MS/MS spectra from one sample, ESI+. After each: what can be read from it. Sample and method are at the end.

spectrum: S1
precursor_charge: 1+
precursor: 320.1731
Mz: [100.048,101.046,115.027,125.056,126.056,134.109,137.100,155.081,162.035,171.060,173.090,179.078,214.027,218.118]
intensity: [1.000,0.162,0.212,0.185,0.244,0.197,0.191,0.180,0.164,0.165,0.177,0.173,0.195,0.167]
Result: No annotation. Retention 36.7 min.

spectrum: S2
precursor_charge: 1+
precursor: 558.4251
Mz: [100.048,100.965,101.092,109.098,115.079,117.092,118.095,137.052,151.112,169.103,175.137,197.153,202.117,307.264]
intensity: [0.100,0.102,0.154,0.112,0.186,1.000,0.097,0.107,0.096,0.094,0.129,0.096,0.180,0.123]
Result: Fragments with one fitting formula: 117.092 C6H13O2+. Retention 33.6 min.

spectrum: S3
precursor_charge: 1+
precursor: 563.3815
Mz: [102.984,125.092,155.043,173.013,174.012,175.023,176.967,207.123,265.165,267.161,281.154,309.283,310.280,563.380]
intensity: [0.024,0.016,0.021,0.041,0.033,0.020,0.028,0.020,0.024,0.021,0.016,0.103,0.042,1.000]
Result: Unassigned. Retention 33.7 min.

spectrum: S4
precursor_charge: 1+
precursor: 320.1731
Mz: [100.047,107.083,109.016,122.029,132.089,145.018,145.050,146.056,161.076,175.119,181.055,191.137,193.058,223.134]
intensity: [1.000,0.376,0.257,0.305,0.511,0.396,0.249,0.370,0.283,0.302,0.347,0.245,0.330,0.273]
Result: No annotation. Retention 37.2 min.

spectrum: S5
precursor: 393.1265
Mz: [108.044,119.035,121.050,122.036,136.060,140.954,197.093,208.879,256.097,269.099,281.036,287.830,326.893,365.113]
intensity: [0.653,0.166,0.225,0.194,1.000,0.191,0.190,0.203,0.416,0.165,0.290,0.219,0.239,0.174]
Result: Fragments with one fitting formula: 122.036 C5H4N3O+, 121.050 C4H9O4+, 119.035 C4H7O4+. Retention 9.4 min.

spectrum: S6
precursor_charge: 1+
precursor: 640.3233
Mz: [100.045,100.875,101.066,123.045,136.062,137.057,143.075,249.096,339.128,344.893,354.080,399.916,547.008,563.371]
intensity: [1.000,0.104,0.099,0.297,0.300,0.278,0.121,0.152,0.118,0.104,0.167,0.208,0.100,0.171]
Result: Fragments with one fitting formula: 136.062 C5H6N5+, 123.045 C7H7O2+. Retention 28.4 min.

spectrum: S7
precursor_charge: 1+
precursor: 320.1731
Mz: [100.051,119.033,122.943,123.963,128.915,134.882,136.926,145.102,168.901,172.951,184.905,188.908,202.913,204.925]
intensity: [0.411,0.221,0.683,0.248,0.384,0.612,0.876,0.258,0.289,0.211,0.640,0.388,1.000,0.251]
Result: Fragments with one fitting formula: 145.102 C11H13+, 100.051 C3H6N3O+. Retention 13.3 min.

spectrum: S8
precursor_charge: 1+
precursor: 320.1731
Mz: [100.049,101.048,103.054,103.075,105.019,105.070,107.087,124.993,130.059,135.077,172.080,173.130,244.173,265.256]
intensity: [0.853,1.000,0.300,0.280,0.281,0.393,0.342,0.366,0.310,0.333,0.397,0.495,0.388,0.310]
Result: Fragments with one fitting formula: 105.019 C3H5O4+, 103.075 C5H11O2+, 103.054 C8H7+. Retention 34.6 min.

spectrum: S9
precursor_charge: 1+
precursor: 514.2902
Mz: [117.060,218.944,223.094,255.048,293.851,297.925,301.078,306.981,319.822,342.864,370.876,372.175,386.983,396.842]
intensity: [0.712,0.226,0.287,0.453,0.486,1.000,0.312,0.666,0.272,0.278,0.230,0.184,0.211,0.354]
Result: No confident match or formula. Retention 13.9 min.

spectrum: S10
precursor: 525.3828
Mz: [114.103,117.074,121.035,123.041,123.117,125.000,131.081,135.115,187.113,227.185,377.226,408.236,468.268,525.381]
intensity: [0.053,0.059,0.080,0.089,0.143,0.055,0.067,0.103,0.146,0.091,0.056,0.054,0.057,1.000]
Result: Fragments with one fitting formula: 123.117 C9H15+. Retention 37.6 min.

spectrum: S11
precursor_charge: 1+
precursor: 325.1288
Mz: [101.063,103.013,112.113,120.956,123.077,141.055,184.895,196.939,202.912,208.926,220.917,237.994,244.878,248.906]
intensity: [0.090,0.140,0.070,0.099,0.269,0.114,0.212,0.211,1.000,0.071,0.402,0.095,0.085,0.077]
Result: Fragments with one fitting formula: 141.055 C7H9O3+, 112.113 C7H14N+. Retention 15.2 min.

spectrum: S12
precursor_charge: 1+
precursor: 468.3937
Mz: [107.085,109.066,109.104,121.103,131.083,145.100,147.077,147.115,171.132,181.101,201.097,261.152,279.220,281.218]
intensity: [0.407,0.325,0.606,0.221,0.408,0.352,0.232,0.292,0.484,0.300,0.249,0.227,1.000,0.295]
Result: Fragments with one fitting formula: 147.077 C5H11N2O3+. Retention 36.6 min.

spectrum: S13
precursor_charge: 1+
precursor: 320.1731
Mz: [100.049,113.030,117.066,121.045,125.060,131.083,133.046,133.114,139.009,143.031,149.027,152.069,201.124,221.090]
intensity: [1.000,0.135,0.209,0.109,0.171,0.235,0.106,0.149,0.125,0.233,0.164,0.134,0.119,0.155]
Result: Fragments with one fitting formula: 125.060 C7H9O2+. Retention 35.3 min.

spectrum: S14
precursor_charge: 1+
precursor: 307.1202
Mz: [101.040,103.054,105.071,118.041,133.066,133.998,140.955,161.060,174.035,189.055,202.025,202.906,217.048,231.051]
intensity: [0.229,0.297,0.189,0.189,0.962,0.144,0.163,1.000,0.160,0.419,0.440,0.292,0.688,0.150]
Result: Losses from the precursor: C6H10O4 to 161.060. Fragments with one fitting formula: 118.041 C6H4N3+, 103.054 C8H7+. Retention 29.7 min.

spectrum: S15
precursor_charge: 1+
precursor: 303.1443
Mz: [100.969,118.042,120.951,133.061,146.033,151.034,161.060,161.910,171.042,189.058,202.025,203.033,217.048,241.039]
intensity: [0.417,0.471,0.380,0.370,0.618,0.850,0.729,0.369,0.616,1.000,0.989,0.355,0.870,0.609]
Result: Not annotated. Retention 14.6 min.

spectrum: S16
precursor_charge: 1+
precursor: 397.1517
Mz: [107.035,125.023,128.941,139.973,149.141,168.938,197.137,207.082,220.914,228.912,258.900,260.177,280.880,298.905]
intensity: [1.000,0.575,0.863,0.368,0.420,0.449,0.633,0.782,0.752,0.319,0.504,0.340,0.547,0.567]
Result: Fragments with one fitting formula: 125.023 C6H5O3+, 107.035 C4H3N4+. Retention 22.2 min.

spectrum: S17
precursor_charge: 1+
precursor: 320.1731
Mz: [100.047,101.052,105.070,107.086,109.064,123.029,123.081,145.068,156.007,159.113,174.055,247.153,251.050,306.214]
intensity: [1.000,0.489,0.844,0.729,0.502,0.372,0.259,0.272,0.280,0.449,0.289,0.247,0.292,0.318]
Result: Fragments with one fitting formula: 123.081 C8H11O+, 107.086 C8H11+, 105.070 C8H9+. Retention 34.2 min.

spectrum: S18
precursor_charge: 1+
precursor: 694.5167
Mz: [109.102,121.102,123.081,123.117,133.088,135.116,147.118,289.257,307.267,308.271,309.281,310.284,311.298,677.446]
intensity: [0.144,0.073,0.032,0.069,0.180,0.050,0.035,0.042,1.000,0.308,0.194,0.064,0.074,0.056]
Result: Fragments with one fitting formula: 123.117 C9H15+, 121.102 C9H13+, 109.102 C8H13+. Retention 34.4 min.

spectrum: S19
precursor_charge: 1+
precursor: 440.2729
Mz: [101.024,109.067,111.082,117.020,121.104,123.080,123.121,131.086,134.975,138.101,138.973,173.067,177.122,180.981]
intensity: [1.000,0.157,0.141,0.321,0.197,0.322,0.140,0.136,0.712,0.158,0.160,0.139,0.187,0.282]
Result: Fragments with one fitting formula: 101.024 C4H5O3+. Retention 33.9 min.

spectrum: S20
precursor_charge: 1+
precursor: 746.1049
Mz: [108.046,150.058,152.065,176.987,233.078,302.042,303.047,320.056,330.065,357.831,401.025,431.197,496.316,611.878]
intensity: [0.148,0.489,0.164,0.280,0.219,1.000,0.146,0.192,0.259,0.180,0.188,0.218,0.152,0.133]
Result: Unassigned. Retention 9.8 min.

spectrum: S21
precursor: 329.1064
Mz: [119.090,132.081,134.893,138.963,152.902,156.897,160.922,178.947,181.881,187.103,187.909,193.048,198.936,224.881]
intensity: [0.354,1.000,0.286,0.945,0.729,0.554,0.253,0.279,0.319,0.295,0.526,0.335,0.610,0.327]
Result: Fragments with one fitting formula: 132.081 C9H10N+. Retention 13.5 min.

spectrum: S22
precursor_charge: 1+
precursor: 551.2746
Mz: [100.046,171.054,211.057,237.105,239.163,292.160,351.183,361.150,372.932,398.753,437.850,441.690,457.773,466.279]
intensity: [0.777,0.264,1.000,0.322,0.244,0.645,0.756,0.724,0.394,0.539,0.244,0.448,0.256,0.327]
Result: Not annotated. Retention 26.2 min.

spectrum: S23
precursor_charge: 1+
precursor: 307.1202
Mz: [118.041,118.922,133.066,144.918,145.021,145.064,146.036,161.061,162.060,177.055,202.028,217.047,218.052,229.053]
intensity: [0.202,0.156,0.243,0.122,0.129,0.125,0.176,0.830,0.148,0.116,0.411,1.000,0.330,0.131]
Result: Losses from the precursor: C6H10O4 to 161.061. Retention 30.6 min.

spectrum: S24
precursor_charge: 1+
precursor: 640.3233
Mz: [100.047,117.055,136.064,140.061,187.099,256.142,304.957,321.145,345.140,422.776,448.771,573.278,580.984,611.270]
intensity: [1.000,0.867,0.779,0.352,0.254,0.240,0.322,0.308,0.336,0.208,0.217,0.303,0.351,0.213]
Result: Fragments with one fitting formula: 117.055 C5H9O3+. Retention 33.1 min.

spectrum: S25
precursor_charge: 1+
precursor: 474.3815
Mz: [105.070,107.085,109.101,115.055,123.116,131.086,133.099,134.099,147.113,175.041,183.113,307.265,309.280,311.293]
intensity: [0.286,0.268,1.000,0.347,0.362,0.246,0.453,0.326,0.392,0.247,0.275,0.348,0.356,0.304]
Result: Ion formula probably C26H52NO6+. This spectrum alone may not be enough to confirm it. Much of the strong signal is not assigned to this ion. Retention 34.9 min.

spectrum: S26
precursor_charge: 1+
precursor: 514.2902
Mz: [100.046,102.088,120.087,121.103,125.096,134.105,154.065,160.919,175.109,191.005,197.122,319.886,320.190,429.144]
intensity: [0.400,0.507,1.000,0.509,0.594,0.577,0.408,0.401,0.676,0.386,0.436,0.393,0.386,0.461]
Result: Not annotated. Retention 37.7 min.

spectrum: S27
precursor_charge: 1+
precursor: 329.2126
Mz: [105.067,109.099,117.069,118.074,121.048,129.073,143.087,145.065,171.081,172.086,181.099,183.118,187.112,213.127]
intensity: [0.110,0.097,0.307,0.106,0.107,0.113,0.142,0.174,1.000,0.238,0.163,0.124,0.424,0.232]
label: [null,null,null,null,null,null,"C11H11+ (C10H18O3 lost)","C10H9O+ (C11H20O2 lost)","C12H11O+ (C9H18O2 lost)",null,null,"C14H15+ (C7H14O3 lost)","C13H15O+ (C8H14O2 lost)",null]
Result: Tentatively methyl 7-oxodehydroabietate, COC(=O)C1(C)CCCC2(C)c3ccc(C(C)C)cc3C(=O)CC12 (C21H28O3, [M+H]+). Confidence 0.50. Retention 35.9 min.
Possible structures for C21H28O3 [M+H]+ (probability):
methyl 7-oxodehydroabietate, COC(=O)C1(C)CCCC2(C)c3ccc(C(C)C)cc3C(=O)CC12 (50%)
something else (50%)

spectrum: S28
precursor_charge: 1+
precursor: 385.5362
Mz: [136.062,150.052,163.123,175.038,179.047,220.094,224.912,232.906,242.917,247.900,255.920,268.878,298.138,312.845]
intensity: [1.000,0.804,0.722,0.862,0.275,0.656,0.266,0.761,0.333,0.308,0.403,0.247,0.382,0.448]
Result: Fragments with one fitting formula: 163.123 C10H15N2+, 136.062 C5H6N5+. Retention 10.9 min.

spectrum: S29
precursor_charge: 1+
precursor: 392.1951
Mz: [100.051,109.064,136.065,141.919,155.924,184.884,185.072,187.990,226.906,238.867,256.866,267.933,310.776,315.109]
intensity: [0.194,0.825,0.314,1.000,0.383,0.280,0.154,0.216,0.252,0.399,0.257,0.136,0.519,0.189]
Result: Fragments with one fitting formula: 100.051 C3H6N3O+. Retention 31.7 min.

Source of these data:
Listed for the study as a whole: Human, Rat, Mouse, Monkey
MS platform: 6530 QTOF/MS
Material: liver microsomes
Time: 4 h
Project: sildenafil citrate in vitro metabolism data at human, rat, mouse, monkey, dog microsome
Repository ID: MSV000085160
